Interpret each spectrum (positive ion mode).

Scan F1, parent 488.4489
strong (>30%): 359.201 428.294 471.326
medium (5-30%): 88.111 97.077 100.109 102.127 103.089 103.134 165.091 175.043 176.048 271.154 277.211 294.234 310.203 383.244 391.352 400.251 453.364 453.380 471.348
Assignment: Fragments with one fitting formula: 102.127 C6H16N+, 97.077 C5H9N2+, 88.111 C5H14N+. No formula scored well. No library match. Observed at 3.1 min.

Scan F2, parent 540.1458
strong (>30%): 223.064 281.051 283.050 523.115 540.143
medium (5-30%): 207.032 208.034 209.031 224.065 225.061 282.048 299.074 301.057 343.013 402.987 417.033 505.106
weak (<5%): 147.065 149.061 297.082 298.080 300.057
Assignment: Precursor loses NH3 to 523.115, H2O + NH3 to 505.106. No formula scored well. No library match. Observed at 4.6 min.

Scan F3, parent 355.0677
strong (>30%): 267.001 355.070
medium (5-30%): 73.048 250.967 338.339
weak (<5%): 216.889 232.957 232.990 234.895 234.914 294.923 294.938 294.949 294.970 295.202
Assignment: Reads as siloxane background ion. Confidence 0.95. Observed at 3.9 min.

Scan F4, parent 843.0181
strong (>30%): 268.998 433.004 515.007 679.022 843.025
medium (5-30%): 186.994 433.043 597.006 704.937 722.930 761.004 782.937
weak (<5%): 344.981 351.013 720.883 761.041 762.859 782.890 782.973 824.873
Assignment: Reads as salt cluster ion (C20H30O20Na11+). Confidence 0.88. Observed at 0.4 min.

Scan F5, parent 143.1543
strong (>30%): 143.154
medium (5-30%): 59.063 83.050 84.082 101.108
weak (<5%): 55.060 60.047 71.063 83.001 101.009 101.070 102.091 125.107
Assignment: Likely formula C8H18N2 ([M+H]+, ion C8H19N2+). Confidence 0.85. Observed at 2.4 min.
Candidates for C8H18N2 [M+H]+, with the chance of each: N,N'-di(propan-2-yl)ethene-1,2-diamine, CC(C)NC=CNC(C)C, p=6%; N,N'-di(propan-2-yl)ethanimidamide, CC(=NC(C)C)NC(C)C, p=6%; none of these, p=88%
Peak formulas, by exact mass: 84.082 = C5H10N+ (C3H9N lost); 101.108 = C5H13N2+ (C3H6 lost); 143.154 = C8H19N2+ (precursor)

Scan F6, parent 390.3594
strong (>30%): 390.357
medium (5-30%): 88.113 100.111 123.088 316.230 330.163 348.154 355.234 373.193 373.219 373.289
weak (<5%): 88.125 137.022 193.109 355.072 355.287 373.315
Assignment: Fragments with one fitting formula: 100.111 C6H14N+, 88.113 C5H14N+. No formula scored well. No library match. Observed at 3.1 min.

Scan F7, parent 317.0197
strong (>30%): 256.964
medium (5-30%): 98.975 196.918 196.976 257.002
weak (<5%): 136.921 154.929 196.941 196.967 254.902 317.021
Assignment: Reads as inorganic or metal-containing ion. Confidence 0.80. Observed at 1.0 min.

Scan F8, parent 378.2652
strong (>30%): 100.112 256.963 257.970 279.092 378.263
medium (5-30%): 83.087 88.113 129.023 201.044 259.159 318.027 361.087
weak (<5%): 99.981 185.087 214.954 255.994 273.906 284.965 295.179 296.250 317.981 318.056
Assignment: Likely formula C22H35NO4 ([M+H]+, ion C22H36NO4+). Some main peaks are unassigned, so the spectrum may be mixed. Observed at 1.2 min.

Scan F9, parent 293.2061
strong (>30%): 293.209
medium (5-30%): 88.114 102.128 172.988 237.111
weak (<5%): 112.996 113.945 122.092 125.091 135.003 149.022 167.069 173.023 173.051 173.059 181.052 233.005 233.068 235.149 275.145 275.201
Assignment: Best ion formula, uncertain: C16H30NaO3+. This ion alone may not settle the call. Observed at 0.8 min.

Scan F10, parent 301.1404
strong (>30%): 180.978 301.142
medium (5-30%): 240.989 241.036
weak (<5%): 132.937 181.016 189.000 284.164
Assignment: Best ion formula, uncertain: C16H22NaO4+. This ion alone may not settle the call. Observed at 1.2 min.

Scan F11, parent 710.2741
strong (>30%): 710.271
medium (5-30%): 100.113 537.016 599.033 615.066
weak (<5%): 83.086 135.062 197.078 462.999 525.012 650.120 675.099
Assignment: Fragments with one fitting formula: 100.113 C6H14N+, 83.086 C6H11+. No formula scored well. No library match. Observed at 3.9 min.

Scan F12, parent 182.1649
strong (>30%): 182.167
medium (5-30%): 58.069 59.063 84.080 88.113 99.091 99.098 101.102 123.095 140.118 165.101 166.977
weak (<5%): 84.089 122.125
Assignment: Precursor loses C3H6 to 140.118. Fragments with one fitting formula: 99.091 C5H11N2+, 88.113 C5H14N+, 84.080 C5H10N+. Often a marker: 84.080 (lysine or pipecolate immonium); isomers are possible. No formula scored well. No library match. Observed at 1.2 min.

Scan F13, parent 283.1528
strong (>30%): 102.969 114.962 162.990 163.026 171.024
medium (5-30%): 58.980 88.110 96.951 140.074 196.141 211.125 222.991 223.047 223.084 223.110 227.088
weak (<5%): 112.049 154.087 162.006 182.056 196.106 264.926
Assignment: Likely formula C12H27O3PS ([M+H]+, ion C12H28O3PS+). Observed at 4.6 min.

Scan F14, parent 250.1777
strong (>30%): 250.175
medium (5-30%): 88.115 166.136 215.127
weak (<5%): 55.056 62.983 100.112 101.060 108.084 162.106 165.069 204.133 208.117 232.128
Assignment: The ion is C13H25NNaO2+. This ion alone may not settle the call. Observed at 3.3 min.

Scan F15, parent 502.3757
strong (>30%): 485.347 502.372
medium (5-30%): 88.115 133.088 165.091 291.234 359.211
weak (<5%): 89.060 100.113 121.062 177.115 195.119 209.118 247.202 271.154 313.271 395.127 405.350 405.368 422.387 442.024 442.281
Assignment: Likely formula C27H48O7 ([M+NH4]+, ion C27H52NO7+). Confidence 0.88. Observed at 1.5 min.
Candidates for C27H48O7 [M+NH4]+, with the chance of each: CCCCCCC(C)(C)c1ccc(OCCOCCOCCOCCOCCOCCO)cc1, p=13%; CCCCCCCCCc1ccc(OCCOCCOCCOCCOCCOCCO)cc1, p=12%; none of these, p=75%
Peak formulas, by exact mass: 165.091 = C10H13O2+; 209.118 = C12H17O3+; 247.202 = C17H27O+; 485.347 = C27H49O7+ (NH3 lost); 502.372 = C27H52NO7+ (precursor)

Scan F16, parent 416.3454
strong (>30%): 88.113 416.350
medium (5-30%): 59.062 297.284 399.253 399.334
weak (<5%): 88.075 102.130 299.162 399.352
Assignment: Fragments with one fitting formula: 88.113 C5H14N+, 59.062 C2H7N2+. No formula scored well. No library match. Observed at 2.5 min.

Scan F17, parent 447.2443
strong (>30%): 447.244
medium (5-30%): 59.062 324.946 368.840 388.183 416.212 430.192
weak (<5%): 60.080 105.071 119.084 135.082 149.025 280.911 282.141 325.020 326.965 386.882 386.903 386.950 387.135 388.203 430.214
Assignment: Fragments with one fitting formula: 60.080 C3H10N+, 59.062 C2H7N2+. No formula scored well. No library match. Observed at 0.6 min.

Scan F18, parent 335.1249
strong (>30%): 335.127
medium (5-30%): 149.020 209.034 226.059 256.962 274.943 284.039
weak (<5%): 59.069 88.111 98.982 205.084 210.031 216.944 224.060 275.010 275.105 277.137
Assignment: The ion is C19H20NaO4+. This ion alone may not settle the call. Observed at 0.9 min.

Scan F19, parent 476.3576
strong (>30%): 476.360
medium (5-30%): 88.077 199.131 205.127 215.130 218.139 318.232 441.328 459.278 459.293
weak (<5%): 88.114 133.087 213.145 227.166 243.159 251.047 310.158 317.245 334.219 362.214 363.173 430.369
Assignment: Fragments with one fitting formula: 88.077 C4H10NO+. No formula scored well. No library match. Observed at 1.3 min.

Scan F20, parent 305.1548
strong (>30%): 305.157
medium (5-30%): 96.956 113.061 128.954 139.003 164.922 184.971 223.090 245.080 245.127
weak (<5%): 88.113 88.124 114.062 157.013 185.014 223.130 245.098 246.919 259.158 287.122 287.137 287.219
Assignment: Fragments with one fitting formula: 113.061 C6H9O2+, 88.113 C5H14N+. No formula scored well. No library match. Observed at 0.4 min.

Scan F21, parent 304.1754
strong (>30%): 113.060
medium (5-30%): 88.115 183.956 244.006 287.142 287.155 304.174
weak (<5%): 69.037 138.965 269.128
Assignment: Best ion formula, uncertain: C14H26NO6+. A better scan would help confirm this. Confidence 0.70. Observed at 2.6 min.
Peak formulas, by exact mass: 113.060 = C6H9O2+; 304.174 = C14H26NO6+ (precursor)

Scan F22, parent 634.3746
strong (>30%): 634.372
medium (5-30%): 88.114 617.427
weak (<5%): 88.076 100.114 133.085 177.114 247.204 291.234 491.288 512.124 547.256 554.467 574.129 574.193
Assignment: Fragments with one fitting formula: 88.114 C5H14N+, 88.076 C4H10NO+. No formula scored well. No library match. Observed at 1.5 min.

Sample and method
Species: Rattus norvegicus
This injection: method: RP LC-QTOF; material: lipid standards
Dataset: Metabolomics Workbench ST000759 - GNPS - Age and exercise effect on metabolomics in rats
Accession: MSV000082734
